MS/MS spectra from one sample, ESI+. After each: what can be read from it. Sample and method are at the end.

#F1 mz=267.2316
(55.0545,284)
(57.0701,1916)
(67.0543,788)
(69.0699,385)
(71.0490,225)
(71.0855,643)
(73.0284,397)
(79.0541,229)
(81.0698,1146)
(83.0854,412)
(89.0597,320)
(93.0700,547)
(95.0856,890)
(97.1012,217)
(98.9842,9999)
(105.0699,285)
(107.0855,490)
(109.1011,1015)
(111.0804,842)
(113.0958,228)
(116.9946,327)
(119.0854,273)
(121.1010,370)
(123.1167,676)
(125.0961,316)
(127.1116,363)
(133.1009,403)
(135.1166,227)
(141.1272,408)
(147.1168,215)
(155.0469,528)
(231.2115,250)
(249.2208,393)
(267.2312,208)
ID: Likely formula C17H30O2 ([M+H]+, ion C17H31O2+). Much of the strong signal is not assigned to this ion. RT = 5.0 min

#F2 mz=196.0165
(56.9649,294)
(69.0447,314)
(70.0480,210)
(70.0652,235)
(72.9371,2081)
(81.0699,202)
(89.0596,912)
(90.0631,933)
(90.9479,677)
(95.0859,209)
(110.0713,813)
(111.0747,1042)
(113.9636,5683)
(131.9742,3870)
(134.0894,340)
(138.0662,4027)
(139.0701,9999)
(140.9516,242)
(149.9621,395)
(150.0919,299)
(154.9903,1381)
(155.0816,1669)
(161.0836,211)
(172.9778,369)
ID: Reads as inorganic or metal-containing ion. RT = 5.0 min

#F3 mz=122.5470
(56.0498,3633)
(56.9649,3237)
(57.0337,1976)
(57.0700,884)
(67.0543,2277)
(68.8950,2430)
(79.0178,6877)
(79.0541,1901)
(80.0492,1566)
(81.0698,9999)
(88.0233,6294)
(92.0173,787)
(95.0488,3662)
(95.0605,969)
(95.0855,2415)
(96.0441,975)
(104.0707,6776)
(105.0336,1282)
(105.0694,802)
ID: No formula scored well. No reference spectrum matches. RT = 5.0 min

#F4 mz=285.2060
(55.0545,2490) = C4H7+
(57.0701,4018) = C4H9+
(67.0543,4091) = C5H7+
(69.0699,3484) = C5H9+
(71.0856,2424) = C5H11+
(79.0542,1739) = C6H7+
(81.0698,6064) = C6H9+
(83.0855,2790) = C6H11+
(85.0647,1365) = C5H9O+
(91.0542,2527) = C7H7+
(93.0700,5039) = C7H9+
(95.0856,5341) = C7H11+
(97.0648,1795) = C6H9O+
(97.1012,2568) = C7H13+
(105.0699,1731) = C8H9+
(107.0855,3174) = C8H11+
(109.1011,5424) = C8H13+
(111.0803,4157) = C7H11O+
(119.0855,2954) = C9H11+
(121.1010,3425)
(123.0802,1417) = C8H11O+
(123.1167,2871) = C9H15+
(133.1011,5834) = C10H13+
(135.1165,1426) = C10H15+
(137.0959,2136) = C9H13O+
(141.1272,1955) = C9H17O+
(147.1167,1872) = C11H15+
(151.1117,2057) = C10H15O+
(189.1637,6362) = C14H21+ (loss of C2H8O4)
(199.1484,1704) = C15H19+ (loss of CH10O4)
(207.1745,3889) = C14H23O+ (loss of C2H6O3)
(217.1591,1841) = C15H21O+ (loss of CH8O3)
(235.1693,7319) = C15H23O2+ (loss of CH6O2)
(249.2212,2077)
(253.1799,1695) = C15H25O3+ (loss of CH4O)
(271.1901,9999) = C15H27O4+ (loss of CH2)
ID: Likely formula C16H28O4 ([M+H]+, ion C16H29O4+). RT = 5.1 min

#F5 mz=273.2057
(55.0545,4089) = C4H7+
(57.0702,2091) = C4H9+
(67.0543,3693) = C5H7+
(69.0700,6410) = C5H9+
(71.0857,1138) = C5H11+
(79.0542,2207) = C6H7+
(81.0699,5795) = C6H9+
(83.0855,4724) = C6H11+
(85.0647,663) = C5H9O+
(91.0543,674) = C7H7+
(93.0701,3527) = C7H9+
(95.0856,9062) = C7H11+
(97.0650,2624) = C6H9O+
(97.1013,5087) = C7H13+
(99.0804,671) = C6H11O+
(105.0699,701) = C8H9+
(107.0856,4270) = C8H11+
(109.1012,3247) = C8H13+
(111.0804,2125) = C7H11O+
(111.1168,1554) = C8H15+
(119.0855,1027) = C9H11+
(121.1012,8695)
(123.1167,695) = C9H15+
(125.0960,1407) = C8H13O+
(131.0853,876) = C10H11+
(135.1167,3281) = C10H15+
(139.1117,1279) = C9H15O+
(145.1014,1130) = C11H13+
(177.1639,9999) = C13H21+ (loss of C2H8O4)
(187.1480,3518) = C14H19+ (loss of CH10O4)
(195.1743,5048) = C13H23O+ (loss of C2H6O3)
(205.1588,893) = C14H21O+ (loss of CH8O3)
(223.1692,1113) = C14H23O2+ (loss of CH6O2)
(227.2001,763) = C14H27O2+ (loss of CH2O2)
(259.1896,793) = C14H27O4+ (loss of CH2)
(273.2057,4401) = C15H29O4+ precursor
ID: Tentatively 14-methoxy-14-oxotetradecanoic acid, COC(=O)CCCCCCCCCCCCC(=O)O or a related isomer (C15H28O4, [M+H]+). Class: Fatty Acyls. RT = 5.1 min.
Ranked candidates for C15H28O4 [M+H]+: 14-methoxy-14-oxotetradecanoic acid, COC(=O)CCCCCCCCCCCCC(=O)O 40%; Pentadecanedioic acid, O=C(O)CCCCCCCCCCCCCC(=O)O 6%; not listed 54%

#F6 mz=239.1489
(55.0181,1167) = C3H3O+
(55.0545,686) = C4H7+
(56.9651,944)
(57.0701,1020) = C4H9+
(67.0544,478) = C5H7+
(69.0700,1505) = C5H9+
(71.0857,280)
(79.0543,322)
(81.0699,982) = C6H9+
(89.0598,9999) = C4H9O2+
(93.0700,533) = C7H9+
(95.0856,1009) = C7H11+
(97.1011,385)
(105.0699,292)
(107.0704,332)
(107.0855,302)
(109.0646,346)
(109.1010,483) = C8H13+
(119.0856,309)
(121.1010,574)
(130.0862,344)
(133.0858,3369) = C6H13O3+
(139.0697,430)
(139.1117,2268) = C9H15O+
(148.0750,474)
(151.0970,284)
(172.1113,595)
(181.1165,920)
(186.1088,1749)
(190.1221,441)
(195.1138,3967)
(203.1794,382)
(204.1194,1127)
(207.1226,355)
(221.1903,375)
(239.1450,343)
ID: Likely formula C10H22O6 ([M+H]+, ion C10H23O6+). RT = 5.1 min.
Ranked candidates for C10H22O6 [M+H]+: pentaethylene glycol, OCCOCCOCCOCCOCCO 34%; OCCOCC(COCCO)COCCO 4%; not listed 62%

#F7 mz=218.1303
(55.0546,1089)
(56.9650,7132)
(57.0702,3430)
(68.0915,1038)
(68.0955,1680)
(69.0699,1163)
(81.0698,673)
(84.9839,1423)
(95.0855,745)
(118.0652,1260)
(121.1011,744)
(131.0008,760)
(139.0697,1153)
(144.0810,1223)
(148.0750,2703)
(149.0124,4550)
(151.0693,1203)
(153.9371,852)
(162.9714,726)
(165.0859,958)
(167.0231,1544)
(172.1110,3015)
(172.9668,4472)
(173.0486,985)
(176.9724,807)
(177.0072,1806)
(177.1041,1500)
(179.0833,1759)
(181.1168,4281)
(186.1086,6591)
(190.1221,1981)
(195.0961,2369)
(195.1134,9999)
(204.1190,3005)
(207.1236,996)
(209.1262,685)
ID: Small ions: 144.0810 C10H10N+, 118.0652 C8H8N+, 95.0855 C7H11+, 81.0698 C6H9+, 69.0699 C5H9+, 57.0702 C4H9+, 55.0546 C4H7+. No formula scored well. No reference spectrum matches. RT = 5.2 min

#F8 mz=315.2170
(55.0546,942) = C4H7+
(57.0702,2827) = C4H9+
(67.0544,2646) = C5H7+
(69.0700,2102) = C5H9+
(71.0491,786) = C4H7O+
(71.0856,1864) = C5H11+
(79.0543,1158) = C6H7+
(81.0699,3696) = C6H9+
(83.0491,2038) = C5H7O+
(83.0855,1304) = C6H11+
(85.0284,693) = C4H5O2+
(91.0543,642) = C7H7+
(93.0700,2335) = C7H9+
(95.0856,3691) = C7H11+
(97.0649,1109) = C6H9O+
(97.1012,835) = C7H13+
(105.0700,676) = C8H9+
(107.0856,1749) = C8H11+
(109.1011,1836) = C8H13+
(111.0440,4724) = C6H7O2+
(121.1012,3357)
(123.0805,618) = C8H11O+
(123.1169,926) = C9H15+
(131.0855,617) = C10H11+
(135.1167,1245) = C10H15+
(139.1116,826) = C9H15O+
(141.1274,1477) = C9H17O+
(163.1480,680) = C12H19+
(177.1641,956) = C13H21+
(187.1484,707) = C14H19+
(195.1743,5117) = C13H23O+
(205.1588,784) = C14H21O+
(223.1694,2311) = C14H23O2+ (loss of C3H8O3)
(251.1642,4091) = C15H23O3+ (loss of C2H8O2)
(269.1746,9999) = C15H25O4+ (loss of C2H6O)
(279.2318,1005)
ID: Likely formula C17H30O5 ([M+H]+, ion C17H31O5+). RT = 5.2 min

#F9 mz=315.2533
(55.0181,688) = C3H3O+
(55.0545,1125) = C4H7+
(57.0701,2793) = C4H9+
(67.0543,2442) = C5H7+
(69.0699,1924) = C5H9+
(71.0492,844) = C4H7O+
(71.0856,1798) = C5H11+
(79.0542,1096) = C6H7+
(81.0698,3696) = C6H9+
(83.0491,2175) = C5H7O+
(83.0855,926) = C6H11+
(85.0284,961) = C4H5O2+
(93.0700,2313) = C7H9+
(95.0856,3867) = C7H11+
(97.0649,1115) = C6H9O+
(97.1011,958) = C7H13+
(107.0855,1493) = C8H11+
(109.1011,1931) = C8H13+
(111.0440,4846) = C6H7O2+
(111.1165,635) = C8H15+
(121.1011,3071)
(123.0803,637) = C8H11O+
(123.1168,950) = C9H15+
(131.0852,632) = C10H11+
(135.1167,1474) = C10H15+
(139.1116,887) = C9H15O+
(141.1275,1675) = C9H17O+
(163.1483,821) = C12H19+
(173.1323,685) = C13H17+
(177.1638,1117)
(187.1483,917)
(195.1743,5859) = C13H23O+
(223.1692,2773)
(251.1640,4189)
(269.1745,9999)
(279.2318,1334) = C18H31O2+ (loss of 2 H2O)
ID: Likely formula C18H34O4 ([M+H]+, ion C18H35O4+). RT = 5.2 min

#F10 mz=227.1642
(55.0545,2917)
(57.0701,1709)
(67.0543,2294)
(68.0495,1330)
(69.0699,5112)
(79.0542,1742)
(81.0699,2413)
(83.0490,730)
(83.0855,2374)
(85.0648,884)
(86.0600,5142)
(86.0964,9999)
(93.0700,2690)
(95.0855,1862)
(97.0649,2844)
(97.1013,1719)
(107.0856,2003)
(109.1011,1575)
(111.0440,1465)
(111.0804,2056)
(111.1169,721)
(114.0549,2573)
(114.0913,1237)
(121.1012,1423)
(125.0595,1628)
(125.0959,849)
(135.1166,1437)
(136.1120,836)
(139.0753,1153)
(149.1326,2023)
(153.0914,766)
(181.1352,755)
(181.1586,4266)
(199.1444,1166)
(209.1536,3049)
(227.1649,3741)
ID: Mass differences fit H2O to 209.1536, CH2O2 to 181.1586. Small ions: 149.1326 C11H17+, 135.1166 C10H15+, 111.1169 C8H15+, 109.1011 C8H13+, 107.0856 C8H11+, 97.1013 C7H13+, 97.0649 C6H9O+, 95.0855 C7H11+, 93.0700 C7H9+, 85.0648 C5H9O+, 83.0855 C6H11+, 81.0699 C6H9+, 79.0542 C6H7+, 69.0699 C5H9+, 67.0543 C5H7+, 57.0701 C4H9+, 55.0545 C4H7+. No formula scored well. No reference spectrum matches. RT = 5.2 min

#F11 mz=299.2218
(55.0545,842) = C4H7+
(57.0702,605) = C4H9+
(67.0544,1007) = C5H7+
(69.0700,1339) = C5H9+
(79.0542,377)
(81.0699,1767) = C6H9+
(83.0855,1091) = C6H11+
(91.0544,608) = C7H7+
(93.0700,945) = C7H9+
(95.0856,1651) = C7H11+
(97.0648,416) = C6H9O+
(97.1012,921) = C7H13+
(105.0701,550) = C8H9+
(107.0854,779) = C8H11+
(109.0649,418) = C7H9O+
(109.1012,1355) = C8H13+
(111.1167,347)
(119.0855,863) = C9H11+
(121.1012,978)
(123.0805,527) = C8H11O+
(123.1167,663) = C9H15+
(133.1011,1111) = C10H13+
(135.1165,549) = C10H15+
(137.0960,538) = C9H13O+
(147.1171,1139) = C11H15+
(151.1118,1000) = C10H15O+
(161.1328,514) = C12H17+
(165.1274,755) = C11H17O+
(203.1795,1980) = C15H23+ (loss of C2H8O4)
(213.1637,712) = C16H21+ (loss of CH10O4)
(221.1904,1677) = C15H25O+ (loss of C2H6O3)
(231.1747,1428) = C16H23O+ (loss of CH8O3)
(249.1849,9999) = C16H25O2+ (loss of CH6O2)
(267.1953,3049) = C16H27O3+ (loss of CH4O)
(281.2114,575) = C17H29O3+ (loss of H2O)
(285.2073,455) = C16H29O4+ (loss of CH2)
ID: A weak lead: FA 16:2;O2 methyl ester, C17H30O4, [M+H]+. RT = 5.3 min

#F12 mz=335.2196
(55.0544,168) = C4H7+
(57.0701,933) = C4H9+
(67.0542,128) = C5H7+
(69.0698,165) = C5H9+
(71.0856,558) = C5H11+
(79.0541,93)
(81.0698,227) = C6H9+
(83.0855,106)
(85.1012,623) = C6H13+
(89.0597,3134)
(93.0699,142) = C7H9+
(95.0486,73)
(95.0855,131) = C7H11+
(97.0653,66)
(107.0701,225) = C4H11O3+
(107.0855,151) = C8H11+
(109.1011,159) = C8H13+
(119.0852,70)
(121.1011,147)
(123.1170,64)
(130.0858,101)
(133.0858,1102)
(151.0967,182) = C6H15O4+
(177.1120,175)
(195.1225,785)
(289.2154,98)
(303.1949,77)
(335.2196,9999) = C18H32NaO4+ precursor
ID: Ion formula probably C18H32NaO4+. Another ion of the same compound would help confirm this. RT = 5.3 min

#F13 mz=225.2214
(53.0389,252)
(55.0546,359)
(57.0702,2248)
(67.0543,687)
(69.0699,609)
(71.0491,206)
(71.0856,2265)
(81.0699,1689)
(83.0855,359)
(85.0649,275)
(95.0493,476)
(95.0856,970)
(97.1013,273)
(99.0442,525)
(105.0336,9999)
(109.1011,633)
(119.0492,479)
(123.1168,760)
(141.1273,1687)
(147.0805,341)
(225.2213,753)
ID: Ion formula C15H29O+; adduct and structure open. RT = 5.4 min

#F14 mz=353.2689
(55.0182,5229) = C3H3O+
(55.0545,3484) = C4H7+
(57.0338,1725) = C3H5O+
(57.0702,1443) = C4H9+
(67.0543,6567) = C5H7+
(69.0699,9687) = C5H9+
(71.0492,913) = C4H7O+
(79.0542,3051) = C6H7+
(81.0699,9574) = C6H9+
(83.0491,2531) = C5H7O+
(83.0856,2356) = C6H11+
(85.0649,920) = C5H9O+
(91.0542,1134) = C7H7+
(93.0700,4087) = C7H9+
(95.0856,9999) = C7H11+
(97.0649,2420) = C6H9O+
(97.1013,2196) = C7H13+
(107.0856,3344) = C8H11+
(109.1011,4709) = C8H13+
(111.1168,918) = C8H15+
(119.0856,975) = C9H11+
(121.1011,4841)
(123.1168,2685) = C9H15+
(131.0852,933) = C10H11+
(133.1012,1378) = C10H13+
(135.1168,2580) = C10H15+
(137.1327,954) = C10H17+
(139.1117,9184) = C9H15O+
(145.1008,943) = C11H13+
(149.1325,2001) = C11H17+
(167.1431,1900) = C11H19O+
(243.2112,994) = C18H27+
(251.2372,3313) = C17H31O+
(261.2210,1413) = C18H29O+ (loss of C3H8O3)
(279.2318,6030) = C18H31O2+ (loss of C3H6O2)
(353.2693,2944) = C21H37O4+ precursor
ID: A weak lead: MG 18:2;O, C21H38O5, [M+H-H2O]+. RT = 5.4 min

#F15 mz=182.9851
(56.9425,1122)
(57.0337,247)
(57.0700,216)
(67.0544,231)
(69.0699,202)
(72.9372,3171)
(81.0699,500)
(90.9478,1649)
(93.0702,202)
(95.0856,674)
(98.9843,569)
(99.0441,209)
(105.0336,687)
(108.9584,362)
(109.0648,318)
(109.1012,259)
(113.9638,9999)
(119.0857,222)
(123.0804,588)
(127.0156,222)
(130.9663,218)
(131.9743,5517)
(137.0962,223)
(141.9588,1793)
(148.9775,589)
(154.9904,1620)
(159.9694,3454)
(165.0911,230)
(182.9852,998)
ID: Reads as inorganic or metal-containing ion. This scan alone may not settle the call. RT = 5.5 min

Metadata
Source given for the study: community of bacterial strains
MS platform: Q Exactive Plus
Run details: setting: sponge inner cup; method: Q Exactive Plus, C18, positive mode; extract: ethyl acetate; medium: marine broth; material: bacterial culture ethyl acetate extract
Data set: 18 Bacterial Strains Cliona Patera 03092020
Tags: bacteria, marine, cliona patera
Repository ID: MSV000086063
